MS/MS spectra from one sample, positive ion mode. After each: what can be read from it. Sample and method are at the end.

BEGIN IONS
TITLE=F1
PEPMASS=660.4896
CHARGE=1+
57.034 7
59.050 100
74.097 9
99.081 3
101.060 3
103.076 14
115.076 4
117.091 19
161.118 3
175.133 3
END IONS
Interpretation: Fragment formulas: 117.091 C6H13O2+, 59.050 C3H7O+. Best ion formula, uncertain: C32H70NO12+. Elutes at 8.3 min.
Chance of each structure for C32H66O12 [M+NH4]+: CC(O)COC(C)COC(C)COC(C)COC(C)COC(C)COC(C)COC(C)COC(C)COC(C)COCCO (in silico) (0.10); CCOCC(O)COC(C)COC(C)COC(C)COC(C)COC(C)COC(C)COC(C)COC(C)COC(C)CO (0.08); CC(CO)OCC(C)OCC(C)OCC(C)OCC(C)OCC(C)OCC(C)OCC(C)OCC(C)OCC(C)OCCO (in silico) (0.04); something else (0.78)

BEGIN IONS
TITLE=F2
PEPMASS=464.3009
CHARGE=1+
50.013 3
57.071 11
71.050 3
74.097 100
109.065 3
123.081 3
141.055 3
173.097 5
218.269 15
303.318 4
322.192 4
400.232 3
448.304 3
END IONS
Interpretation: Candidate ion formulas, none certain: C26H42NO6+ 0.64. Assuming C26H42NO6+: fragment formulas: 173.097 C12H13O+, 74.097 C4H12N+, 57.071 C4H9+. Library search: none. Elutes at 8.3 min.

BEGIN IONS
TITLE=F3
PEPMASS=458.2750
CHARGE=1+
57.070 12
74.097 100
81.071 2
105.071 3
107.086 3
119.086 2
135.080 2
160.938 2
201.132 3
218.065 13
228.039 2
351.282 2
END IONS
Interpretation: By mass alone: 74.097 C4H12N+, 57.070 C4H9+. No formula scored well. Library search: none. Elutes at 8.3 min.

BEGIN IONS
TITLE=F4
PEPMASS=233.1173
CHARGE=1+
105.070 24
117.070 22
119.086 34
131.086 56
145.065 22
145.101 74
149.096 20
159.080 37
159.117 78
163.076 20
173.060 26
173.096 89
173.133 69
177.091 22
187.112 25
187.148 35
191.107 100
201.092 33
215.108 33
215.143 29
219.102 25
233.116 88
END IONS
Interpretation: Precursor loses CH4O to 201.092, C2H2O to 191.107, C2H4O2 to 173.096, C2H2O3 to 159.117. By mass alone: 173.133 C13H17+, 173.096 C12H13O+, 159.117 C12H15+, 145.101 C11H13+, 131.086 C10H11+, 119.086 C9H11+, 117.070 C9H9+, 105.070 C8H9+. No formula scored well. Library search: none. Elutes at 8.4 min.

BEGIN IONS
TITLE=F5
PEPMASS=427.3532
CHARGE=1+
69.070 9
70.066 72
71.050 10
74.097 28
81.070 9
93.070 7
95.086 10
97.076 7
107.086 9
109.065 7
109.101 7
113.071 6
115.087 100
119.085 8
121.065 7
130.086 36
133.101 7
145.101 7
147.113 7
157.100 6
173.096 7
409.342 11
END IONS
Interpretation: Main product ions: 130.086 C6H12NO2+, 115.087 C5H11N2O+, 70.066 C4H8N+. Tentatively the lipid FA 18:1;O amide of lysine (C24H46N2O4, [M+H]+). Elutes at 8.6 min.

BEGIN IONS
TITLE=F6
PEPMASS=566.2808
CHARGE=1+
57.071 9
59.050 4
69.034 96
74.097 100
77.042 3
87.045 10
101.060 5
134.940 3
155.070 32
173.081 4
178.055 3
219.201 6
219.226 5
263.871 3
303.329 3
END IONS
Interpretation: Candidate ion formulas, none certain: C25H44NO13+ 0.85. Assuming C25H44NO13+: fragments: 155.070 C8H11O3+, 87.045 C4H7O2+, 69.034 C4H5O+. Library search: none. Elutes at 8.7 min.

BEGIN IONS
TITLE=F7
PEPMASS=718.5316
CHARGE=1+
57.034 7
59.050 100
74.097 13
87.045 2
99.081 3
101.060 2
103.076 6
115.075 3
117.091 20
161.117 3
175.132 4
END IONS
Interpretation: Main product ions: 117.091 C6H13O2+, 103.076 C5H11O2+, 59.050 C3H7O+, 57.034 C3H5O+. C35H76NO13+; most likely C35H72O13 as [M+NH4]+. No structure assigned. Elutes at 8.8 min.
Chance of each structure for C35H72O13 [M+NH4]+: CC(O)COC(C)COC(C)COC(C)COC(C)COC(C)COC(C)COC(C)COC(C)COC(C)COC(C)COCCO (in silico) (0.11); CC(CO)OCC(C)OCC(C)OCC(C)OCC(C)OCC(C)OCC(C)OCC(C)OCC(C)OCC(C)OCC(C)OCCO (in silico) (0.09); something else (0.80)

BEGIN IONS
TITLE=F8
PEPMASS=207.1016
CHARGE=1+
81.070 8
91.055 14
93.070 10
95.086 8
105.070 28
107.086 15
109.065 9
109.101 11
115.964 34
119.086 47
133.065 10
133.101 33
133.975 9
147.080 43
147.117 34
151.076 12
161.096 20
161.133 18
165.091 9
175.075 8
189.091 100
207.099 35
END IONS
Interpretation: Precursor loses H2O to 189.091, CH2O2 to 161.096, C2H4O2 to 147.080, C2H2O3 to 133.101. Fragments: 189.091 C12H13O2+, 147.080 C10H11O+, 133.101 C10H13+, 119.086 C9H11+. C12H15O3+; most likely C12H14O3 as [M+H]+. No structure assigned. Elutes at 8.8 min.

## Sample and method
Source given for the study: environmental samples
MS platform: Q Exactive HF
Preparation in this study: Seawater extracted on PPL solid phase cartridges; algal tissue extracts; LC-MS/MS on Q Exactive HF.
Sample metadata: setting: kelp forest site 2; extract: PPL solid phase extraction; water position: Mid_water; material: seawater dissolved organic matter
Data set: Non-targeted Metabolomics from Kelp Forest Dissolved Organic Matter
